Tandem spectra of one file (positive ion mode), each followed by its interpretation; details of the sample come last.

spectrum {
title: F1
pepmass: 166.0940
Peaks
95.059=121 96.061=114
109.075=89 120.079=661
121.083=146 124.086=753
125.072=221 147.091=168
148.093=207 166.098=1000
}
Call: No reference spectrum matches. Formula: undetermined. Retention 9.1 min.

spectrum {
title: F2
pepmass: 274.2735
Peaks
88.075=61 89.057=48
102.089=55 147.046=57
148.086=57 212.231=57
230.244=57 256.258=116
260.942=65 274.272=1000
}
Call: Ion C16H36NO2+, likely [M+H]+ of C16H35NO2; structure open. Retention 9.1 min.

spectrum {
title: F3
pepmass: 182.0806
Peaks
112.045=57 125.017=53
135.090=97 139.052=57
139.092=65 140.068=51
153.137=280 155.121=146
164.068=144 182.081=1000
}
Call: Ion formula probably C9H12NO3+. A better scan would help confirm this. Retention 9.2 min.

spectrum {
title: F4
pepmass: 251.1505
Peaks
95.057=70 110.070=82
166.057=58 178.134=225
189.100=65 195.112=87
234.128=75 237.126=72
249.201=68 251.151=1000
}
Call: Ion formula probably C12H19N4O2+. A better scan would help confirm this. Retention 9.3 min.

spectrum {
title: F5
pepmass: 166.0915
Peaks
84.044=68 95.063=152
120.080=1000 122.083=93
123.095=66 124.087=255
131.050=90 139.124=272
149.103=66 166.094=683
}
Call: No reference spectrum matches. Formula: undetermined. Retention 9.3 min.

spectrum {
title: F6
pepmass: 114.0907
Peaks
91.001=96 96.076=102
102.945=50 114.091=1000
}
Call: Ion formula probably C6H12NO+. Retention 9.3 min.

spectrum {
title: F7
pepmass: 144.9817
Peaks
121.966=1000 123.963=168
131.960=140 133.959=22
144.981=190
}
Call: Likely inorganic or metal-containing ion. (p = 0.80). Retention 9.4 min.

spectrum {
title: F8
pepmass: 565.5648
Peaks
281.296=272[C18H37N2+] 282.280=791[C18H36NO+]
283.285=180 299.307=434[C18H39N2O+]
300.308=145 309.329=232
310.311=1000[C20H40NO+] 311.312=156
327.337=542[C20H43N2O+] 565.568=913[C36H73N2O2+ precursor]
}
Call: Likely N-[2-(hexadecanoylamino)ethyl]octadecanamide, CCCCCCCCCCCCCCCCCC(=O)NCCNC(=O)CCCCCCCCCCCCCCC or a close isomer (C36H72N2O2, [M+H]+). (p = 0.72). Retention 9.4 min.
Candidates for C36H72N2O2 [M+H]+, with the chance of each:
- N-[2-(hexadecanoylamino)ethyl]octadecanamide, CCCCCCCCCCCCCCCCCC(=O)NCCNC(=O)CCCCCCCCCCCCCCC, p=0.72
- none of these, p=0.28

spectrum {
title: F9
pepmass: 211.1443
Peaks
86.096=114[C5H12N+] 114.088=49
122.083=35 135.115=33
154.074=72 155.083=33
180.061=47 183.150=43[C10H19N2O+ (loss of CO)]
195.091=27 211.144=1000[C11H19N2O2+ precursor]
}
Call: [M+H]+ of C11H18N2O2; a weak lead is Cyclo(proline-leucine), CC(C)CC1NC(=O)C2CCCN2C1=O or something close to it. (p = 0.63). Retention 9.5 min.
Candidates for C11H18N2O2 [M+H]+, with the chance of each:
- Cyclo(proline-leucine), CC(C)CC1NC(=O)C2CCCN2C1=O, p=0.43
- CCCCC1NC(=O)C2CCCN2C1=O, p=0.07
- none of these, p=0.50

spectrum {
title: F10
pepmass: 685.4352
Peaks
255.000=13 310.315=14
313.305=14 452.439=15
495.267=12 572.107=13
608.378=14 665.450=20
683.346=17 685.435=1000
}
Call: Ion formula probably C42H63NaO4P+. This ion alone may not settle the call. Retention 9.5 min.

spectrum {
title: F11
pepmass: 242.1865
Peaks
84.079=262 86.097=411[C5H12N+]
111.118=128[C8H15+] 112.076=96[C6H10NO+]
141.101=96[C7H13N2O+] 169.095=131[C8H13N2O2+ (loss of C4H11N)]
170.106=92 198.166=99
225.160=482[C12H21N2O2+ (loss of NH3)] 242.184=1000[C12H24N3O2+ precursor]
}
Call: Ion C12H24N3O2+, likely [M+H]+ of C12H23N3O2; structure open. A better scan would help confirm this. (p = 0.71). Retention 9.6 min.
Candidates, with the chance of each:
- 3-(4-aminobutyl)-6-(2-methylpropyl)piperazine-2,5-dione, CC(C)CC1NC(=O)C(CCCCN)NC1=O as [M+H]+, p=0.25
- H-Lys-Leu-OH, CC(C)CC(NC(=O)C(N)CCCCN)C(=O)O as [M+H-H2O]+, p=0.04
- Lysyl-Isoleucine, CCC(C)C(NC(=O)C(N)CCCCN)C(=O)O as [M+H-H2O]+, p=0.03
- none of these, p=0.68

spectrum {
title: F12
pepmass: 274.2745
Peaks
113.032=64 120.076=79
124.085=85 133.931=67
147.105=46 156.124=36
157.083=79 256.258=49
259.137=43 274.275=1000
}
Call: Ion formula probably C16H36NO2+. A better scan would help confirm this. Retention 9.7 min.

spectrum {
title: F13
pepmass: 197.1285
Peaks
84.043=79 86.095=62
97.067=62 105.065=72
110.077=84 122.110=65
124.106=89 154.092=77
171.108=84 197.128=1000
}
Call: Ion formula probably C10H17N2O2+. Retention 9.7 min.

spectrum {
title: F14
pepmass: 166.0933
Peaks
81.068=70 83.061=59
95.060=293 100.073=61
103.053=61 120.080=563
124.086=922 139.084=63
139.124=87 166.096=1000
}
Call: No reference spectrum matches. Formula: undetermined. Retention 9.8 min.

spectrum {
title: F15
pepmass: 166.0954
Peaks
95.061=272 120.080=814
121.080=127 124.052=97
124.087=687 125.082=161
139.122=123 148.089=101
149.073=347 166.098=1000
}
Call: Ion formula probably C8H12N3O+. Retention 9.9 min.

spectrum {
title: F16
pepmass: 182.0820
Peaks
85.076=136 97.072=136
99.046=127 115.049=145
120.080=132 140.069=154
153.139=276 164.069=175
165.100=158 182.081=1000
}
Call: Ion formula probably C9H12NO3+. A better scan would help confirm this. Retention 9.9 min.

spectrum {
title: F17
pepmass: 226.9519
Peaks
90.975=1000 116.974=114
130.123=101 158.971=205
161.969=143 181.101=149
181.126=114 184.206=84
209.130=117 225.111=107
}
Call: Reads as salt cluster ion (C3H3O6Na4+). A better scan would help confirm this. (p = 0.95). Retention 9.9 min.

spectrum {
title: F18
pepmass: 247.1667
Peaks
124.087=1000[C6H10N3+] 125.092=100
126.034=91 135.087=109
135.972=150 164.077=123
195.077=100 206.135=127
207.144=105 210.102=77
}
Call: Ion formula probably C12H19N6+. (p = 0.89). Retention 9.9 min.

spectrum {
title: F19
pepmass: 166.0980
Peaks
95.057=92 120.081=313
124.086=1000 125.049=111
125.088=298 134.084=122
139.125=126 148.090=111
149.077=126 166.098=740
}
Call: The ion is C8H12N3O+. A better scan would help confirm this. Retention 9.9 min.

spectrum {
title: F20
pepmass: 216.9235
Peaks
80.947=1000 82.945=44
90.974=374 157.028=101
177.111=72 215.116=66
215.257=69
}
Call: Reads as salt cluster ion (C2O2ClF3Na3+). (p = 0.97). Retention 10.0 min.

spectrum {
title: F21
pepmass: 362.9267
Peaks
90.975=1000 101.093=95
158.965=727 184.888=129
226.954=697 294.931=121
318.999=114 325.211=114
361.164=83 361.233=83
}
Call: Likely inorganic or metal-containing ion. (p = 0.80). Retention 10.0 min.

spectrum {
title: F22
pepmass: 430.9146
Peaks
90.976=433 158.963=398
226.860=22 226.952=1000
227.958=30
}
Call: Likely inorganic or metal-containing ion. (p = 0.80). Retention 10.0 min.

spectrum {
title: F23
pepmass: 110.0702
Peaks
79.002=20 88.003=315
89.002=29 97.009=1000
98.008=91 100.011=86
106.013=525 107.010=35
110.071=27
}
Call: The ion is C5H8N3+. A better scan would help confirm this. Much of the strong signal is not assigned to this ion. Retention 10.0 min.

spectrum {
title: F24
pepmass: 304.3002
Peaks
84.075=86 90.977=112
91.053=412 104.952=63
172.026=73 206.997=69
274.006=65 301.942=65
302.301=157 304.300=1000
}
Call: Ion formula probably C21H38N+. Retention 10.0 min.

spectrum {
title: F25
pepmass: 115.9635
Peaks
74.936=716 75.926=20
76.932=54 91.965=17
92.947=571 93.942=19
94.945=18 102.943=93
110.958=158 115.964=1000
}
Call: Likely inorganic or metal-containing ion. (p = 0.80). Retention 10.0 min.

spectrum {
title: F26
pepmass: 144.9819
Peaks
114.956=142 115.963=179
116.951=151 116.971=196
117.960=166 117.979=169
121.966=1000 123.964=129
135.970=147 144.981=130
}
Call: Likely inorganic or metal-containing ion. (p = 0.80). Retention 10.0 min.

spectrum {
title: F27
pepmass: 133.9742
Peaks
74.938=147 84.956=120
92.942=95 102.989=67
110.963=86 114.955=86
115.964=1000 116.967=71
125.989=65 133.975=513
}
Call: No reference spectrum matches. Tentative formulas, best first: C3H4NOS2+ 0.10. Losses from the precursor: H2O to 115.964. Retention 10.1 min.

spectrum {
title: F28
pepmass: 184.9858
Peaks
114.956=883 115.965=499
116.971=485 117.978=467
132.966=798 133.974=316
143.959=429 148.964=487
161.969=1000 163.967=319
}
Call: Likely inorganic or metal-containing ion. (p = 0.80). Retention 10.1 min.

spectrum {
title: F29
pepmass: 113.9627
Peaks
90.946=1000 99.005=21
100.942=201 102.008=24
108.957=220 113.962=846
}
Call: Likely inorganic or metal-containing ion. A better scan would help confirm this. (p = 0.78). Retention 10.1 min.

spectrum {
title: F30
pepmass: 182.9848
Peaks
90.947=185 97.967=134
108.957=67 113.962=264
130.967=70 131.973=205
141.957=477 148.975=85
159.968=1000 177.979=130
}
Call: Likely inorganic or metal-containing ion. (p = 0.80). Retention 10.1 min.

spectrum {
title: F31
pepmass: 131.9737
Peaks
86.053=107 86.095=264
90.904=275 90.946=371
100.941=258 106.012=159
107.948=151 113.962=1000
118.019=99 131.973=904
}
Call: Likely inorganic or metal-containing ion. (p = 0.80). Retention 10.1 min.

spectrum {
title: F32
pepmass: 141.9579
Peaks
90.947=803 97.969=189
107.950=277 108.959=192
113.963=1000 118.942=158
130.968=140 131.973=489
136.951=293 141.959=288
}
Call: Likely inorganic or metal-containing ion. (p = 0.80). Retention 10.2 min.

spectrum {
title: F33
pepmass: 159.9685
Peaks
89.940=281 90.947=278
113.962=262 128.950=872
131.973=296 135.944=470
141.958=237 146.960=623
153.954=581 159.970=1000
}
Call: Likely inorganic or metal-containing ion. (p = 0.80). Retention 10.2 min.

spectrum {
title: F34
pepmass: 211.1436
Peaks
86.095=116[C5H12N+] 98.058=54[C5H8NO+]
125.984=25 138.126=32[C9H16N+ (loss of C2H3NO2)]
139.132=15 144.002=11
154.071=27 166.981=15
183.153=60 211.145=1000[C11H19N2O2+ precursor]
}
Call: [M+H]+ of C11H18N2O2; a weak lead is Cyclo(proline-leucine), CC(C)CC1NC(=O)C2CCCN2C1=O or something close to it. (p = 0.51). Retention 10.2 min.
Candidates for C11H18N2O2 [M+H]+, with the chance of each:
- Cyclo(proline-leucine), CC(C)CC1NC(=O)C2CCCN2C1=O, p=0.51
- CCCCC1NC(=O)C2CCCN2C1=O, p=0.04
- none of these, p=0.45

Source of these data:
Source: Staphylococcus haemolyticus
MS platform: maXis 4G
Preparation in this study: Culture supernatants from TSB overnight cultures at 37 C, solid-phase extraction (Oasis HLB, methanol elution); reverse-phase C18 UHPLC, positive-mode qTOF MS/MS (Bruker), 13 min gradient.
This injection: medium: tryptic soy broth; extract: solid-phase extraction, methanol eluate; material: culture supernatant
Project: AMG Bloom Attack
